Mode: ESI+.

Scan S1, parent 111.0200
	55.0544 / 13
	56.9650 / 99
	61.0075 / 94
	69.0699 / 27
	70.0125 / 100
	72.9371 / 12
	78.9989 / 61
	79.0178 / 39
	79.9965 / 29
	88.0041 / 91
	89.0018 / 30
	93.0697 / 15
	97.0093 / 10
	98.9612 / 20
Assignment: Unknown. Retention time: 5.6 min.

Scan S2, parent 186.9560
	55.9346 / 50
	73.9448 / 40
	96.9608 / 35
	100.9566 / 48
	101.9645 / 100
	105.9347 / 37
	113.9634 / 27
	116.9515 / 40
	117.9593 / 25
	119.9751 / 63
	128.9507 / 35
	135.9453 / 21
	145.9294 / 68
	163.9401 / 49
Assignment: Reads as inorganic or metal-containing ion. Retention time: 5.7 min.

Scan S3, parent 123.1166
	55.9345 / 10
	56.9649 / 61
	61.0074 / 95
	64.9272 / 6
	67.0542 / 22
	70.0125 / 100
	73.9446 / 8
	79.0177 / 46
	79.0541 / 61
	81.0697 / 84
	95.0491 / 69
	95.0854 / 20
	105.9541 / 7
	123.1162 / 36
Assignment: Unassigned. Retention time: 5.7 min.

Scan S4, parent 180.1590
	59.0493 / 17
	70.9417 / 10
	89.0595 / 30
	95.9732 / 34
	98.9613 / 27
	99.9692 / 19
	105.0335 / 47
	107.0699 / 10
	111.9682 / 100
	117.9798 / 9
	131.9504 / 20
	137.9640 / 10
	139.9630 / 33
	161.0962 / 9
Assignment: Fragments with one fitting formula: 107.0699 C4H11O3+. Retention time: 5.9 min.

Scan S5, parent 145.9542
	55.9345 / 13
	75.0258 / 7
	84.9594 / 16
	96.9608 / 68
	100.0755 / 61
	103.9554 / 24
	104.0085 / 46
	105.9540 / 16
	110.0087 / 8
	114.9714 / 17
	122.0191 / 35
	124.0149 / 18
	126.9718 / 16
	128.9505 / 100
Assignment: Reads as inorganic or metal-containing ion. Retention time: 6.6 min.

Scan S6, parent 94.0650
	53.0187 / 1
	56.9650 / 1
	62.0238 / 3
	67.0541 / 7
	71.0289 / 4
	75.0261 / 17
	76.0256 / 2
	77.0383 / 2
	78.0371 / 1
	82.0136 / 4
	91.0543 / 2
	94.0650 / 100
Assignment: Unassigned. Retention time: 6.7 min.

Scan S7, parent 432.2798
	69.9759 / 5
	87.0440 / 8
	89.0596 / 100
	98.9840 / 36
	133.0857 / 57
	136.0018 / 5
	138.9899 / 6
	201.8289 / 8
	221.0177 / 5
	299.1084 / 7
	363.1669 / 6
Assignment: Fragments with one fitting formula: 89.0596 C4H9O2+, 87.0440 C4H7O2+. Often a marker: 89.0596 (polyethylene glycol unit); isomers are possible. Retention time: 6.8 min.

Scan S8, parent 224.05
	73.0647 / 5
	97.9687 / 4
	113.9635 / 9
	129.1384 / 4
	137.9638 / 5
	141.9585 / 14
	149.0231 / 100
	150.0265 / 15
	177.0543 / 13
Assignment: Unassigned. Retention time: 7.0 min.

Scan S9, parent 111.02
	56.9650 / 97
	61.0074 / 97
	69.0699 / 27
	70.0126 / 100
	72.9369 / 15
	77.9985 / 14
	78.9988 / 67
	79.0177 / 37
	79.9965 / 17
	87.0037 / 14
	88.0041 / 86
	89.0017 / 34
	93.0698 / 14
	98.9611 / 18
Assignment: No confident match or formula. Retention time: 7.0 min.

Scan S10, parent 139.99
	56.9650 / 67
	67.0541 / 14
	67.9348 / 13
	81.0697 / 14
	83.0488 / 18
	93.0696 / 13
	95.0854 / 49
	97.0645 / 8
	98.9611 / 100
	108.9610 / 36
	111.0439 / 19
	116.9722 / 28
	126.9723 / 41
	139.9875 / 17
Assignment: No confident match or formula. Retention time: 7.3 min.

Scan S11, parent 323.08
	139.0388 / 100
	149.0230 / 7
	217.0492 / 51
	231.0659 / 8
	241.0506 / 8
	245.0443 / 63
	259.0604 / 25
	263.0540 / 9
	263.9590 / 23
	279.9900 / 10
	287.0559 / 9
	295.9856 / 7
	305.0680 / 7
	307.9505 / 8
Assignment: Not annotated. Retention time: 7.3 min.

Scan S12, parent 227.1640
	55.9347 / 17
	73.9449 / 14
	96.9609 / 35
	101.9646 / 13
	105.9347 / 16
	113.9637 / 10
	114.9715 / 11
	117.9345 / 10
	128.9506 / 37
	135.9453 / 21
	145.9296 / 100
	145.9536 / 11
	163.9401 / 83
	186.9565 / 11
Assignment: Reads as inorganic or metal-containing ion. Retention time: 7.5 min.

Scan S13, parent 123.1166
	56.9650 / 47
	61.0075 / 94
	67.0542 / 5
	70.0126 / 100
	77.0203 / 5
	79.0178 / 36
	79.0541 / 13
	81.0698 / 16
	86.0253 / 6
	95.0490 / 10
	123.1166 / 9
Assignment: No confident match or formula. Retention time: 7.5 min.

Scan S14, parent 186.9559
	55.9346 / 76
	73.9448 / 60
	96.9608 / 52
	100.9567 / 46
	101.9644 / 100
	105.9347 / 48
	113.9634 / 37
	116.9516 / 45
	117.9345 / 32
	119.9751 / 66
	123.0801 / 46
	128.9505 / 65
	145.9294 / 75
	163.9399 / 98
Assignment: Reads as inorganic or metal-containing ion. Retention time: 7.6 min.

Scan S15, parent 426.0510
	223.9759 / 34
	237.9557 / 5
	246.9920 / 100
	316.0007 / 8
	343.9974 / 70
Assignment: Unassigned. Retention time: 7.8 min.

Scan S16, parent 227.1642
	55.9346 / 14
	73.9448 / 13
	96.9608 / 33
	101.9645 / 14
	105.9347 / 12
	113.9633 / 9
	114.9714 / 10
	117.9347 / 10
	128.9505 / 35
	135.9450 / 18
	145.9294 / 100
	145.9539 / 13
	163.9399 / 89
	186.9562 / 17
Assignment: Reads as inorganic or metal-containing ion. Retention time: 8.0 min.

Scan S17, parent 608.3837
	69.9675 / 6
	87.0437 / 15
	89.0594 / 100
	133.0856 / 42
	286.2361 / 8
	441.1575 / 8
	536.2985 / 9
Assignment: Fragments with one fitting formula: 89.0594 C4H9O2+, 87.0437 C4H7O2+. Often a marker: 89.0594 (polyethylene glycol unit); isomers are possible. Retention time: 8.2 min.

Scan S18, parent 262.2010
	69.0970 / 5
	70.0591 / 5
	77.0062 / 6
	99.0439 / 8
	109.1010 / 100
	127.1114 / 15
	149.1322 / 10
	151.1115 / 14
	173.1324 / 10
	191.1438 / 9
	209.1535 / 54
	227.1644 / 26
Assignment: No confident match or formula. Retention time: 8.3 min.

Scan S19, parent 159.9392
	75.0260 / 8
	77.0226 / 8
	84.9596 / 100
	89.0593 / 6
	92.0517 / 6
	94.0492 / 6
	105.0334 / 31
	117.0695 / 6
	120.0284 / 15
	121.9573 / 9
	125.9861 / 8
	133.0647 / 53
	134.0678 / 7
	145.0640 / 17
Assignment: No annotation. Retention time: 8.5 min.

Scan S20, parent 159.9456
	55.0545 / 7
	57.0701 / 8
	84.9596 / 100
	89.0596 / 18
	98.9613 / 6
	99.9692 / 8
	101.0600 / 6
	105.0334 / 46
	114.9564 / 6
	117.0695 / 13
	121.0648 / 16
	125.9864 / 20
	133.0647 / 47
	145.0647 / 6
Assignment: Not annotated. Retention time: 8.7 min.

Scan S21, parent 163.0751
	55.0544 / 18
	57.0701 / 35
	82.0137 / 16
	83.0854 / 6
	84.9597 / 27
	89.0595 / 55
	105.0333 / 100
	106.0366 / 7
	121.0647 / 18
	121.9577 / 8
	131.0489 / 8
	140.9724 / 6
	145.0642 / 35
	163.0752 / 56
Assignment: Fragments with one fitting formula: 83.0854 C6H11+, 57.0701 C4H9+, 55.0544 C4H7+. Retention time: 9.0 min.

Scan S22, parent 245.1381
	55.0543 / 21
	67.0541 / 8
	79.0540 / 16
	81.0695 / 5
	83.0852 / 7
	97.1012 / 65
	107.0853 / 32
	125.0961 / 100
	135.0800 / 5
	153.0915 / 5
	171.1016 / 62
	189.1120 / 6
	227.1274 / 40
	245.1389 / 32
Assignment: Fragments with one fitting formula: 97.1012 C7H13+, 83.0852 C6H11+, 55.0543 C4H7+. Retention time: 9.1 min.

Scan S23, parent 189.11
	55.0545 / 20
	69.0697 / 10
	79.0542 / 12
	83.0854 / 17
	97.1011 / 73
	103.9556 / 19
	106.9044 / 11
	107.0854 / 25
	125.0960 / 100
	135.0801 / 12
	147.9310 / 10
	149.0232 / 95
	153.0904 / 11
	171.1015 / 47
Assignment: Fragments with one fitting formula: 97.1011 C7H13+, 83.0854 C6H11+, 69.0697 C5H9+. Retention time: 9.5 min.

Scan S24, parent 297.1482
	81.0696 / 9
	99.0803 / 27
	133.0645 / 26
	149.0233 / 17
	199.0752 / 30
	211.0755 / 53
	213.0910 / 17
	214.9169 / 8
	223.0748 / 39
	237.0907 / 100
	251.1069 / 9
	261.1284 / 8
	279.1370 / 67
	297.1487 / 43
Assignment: Unassigned. Retention time: 9.5 min.

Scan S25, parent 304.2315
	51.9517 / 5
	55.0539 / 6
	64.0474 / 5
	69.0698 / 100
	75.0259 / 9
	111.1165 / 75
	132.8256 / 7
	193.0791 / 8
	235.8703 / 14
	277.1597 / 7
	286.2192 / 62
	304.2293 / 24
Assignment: Fragments with one fitting formula: 111.1165 C8H15+, 69.0698 C5H9+, 55.0539 C4H7+. Retention time: 9.5 min.

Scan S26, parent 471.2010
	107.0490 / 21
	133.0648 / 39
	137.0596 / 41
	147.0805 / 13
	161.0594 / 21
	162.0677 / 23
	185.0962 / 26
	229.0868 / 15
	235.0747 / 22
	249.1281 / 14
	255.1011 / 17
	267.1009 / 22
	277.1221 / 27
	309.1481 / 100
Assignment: No annotation. Retention time: 9.8 min.

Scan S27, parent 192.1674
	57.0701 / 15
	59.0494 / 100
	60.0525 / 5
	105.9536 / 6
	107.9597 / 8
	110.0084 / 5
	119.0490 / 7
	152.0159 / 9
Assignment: Likely formula C10H22O3 ([M+H]+, ion C10H23O3+). What was isolated is the M+1 isotope of that ion. Retention time: 9.9 min.

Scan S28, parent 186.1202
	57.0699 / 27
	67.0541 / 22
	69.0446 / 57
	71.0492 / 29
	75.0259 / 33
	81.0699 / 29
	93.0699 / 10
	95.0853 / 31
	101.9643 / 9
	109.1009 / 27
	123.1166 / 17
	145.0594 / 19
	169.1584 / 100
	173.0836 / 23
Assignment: Fragments with one fitting formula: 57.0699 C4H9+. Retention time: 10.0 min.

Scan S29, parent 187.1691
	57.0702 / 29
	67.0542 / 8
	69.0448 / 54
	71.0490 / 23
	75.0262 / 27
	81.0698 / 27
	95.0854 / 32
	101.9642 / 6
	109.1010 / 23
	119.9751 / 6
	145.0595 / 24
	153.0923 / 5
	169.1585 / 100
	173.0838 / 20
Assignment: Fragments with one fitting formula: 57.0702 C4H9+. Retention time: 10.1 min.

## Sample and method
Listed for the study as a whole: Bacteria, Fungi
Mass spectrometer: Q Exactive Plus
Preparation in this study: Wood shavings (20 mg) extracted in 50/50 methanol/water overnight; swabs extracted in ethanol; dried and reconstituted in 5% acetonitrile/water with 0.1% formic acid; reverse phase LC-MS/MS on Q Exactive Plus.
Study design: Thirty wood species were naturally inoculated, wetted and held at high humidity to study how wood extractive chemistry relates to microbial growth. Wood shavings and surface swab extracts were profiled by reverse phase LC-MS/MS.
This injection: extract: ethanol swab extract; method: reverse phase LC-MS/MS, Q Exactive Plus; material: surface swab extract (ethanol) of wetted wood coupon
Dataset: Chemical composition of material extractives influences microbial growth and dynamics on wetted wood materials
Keywords: metabolomics, built environment, wood
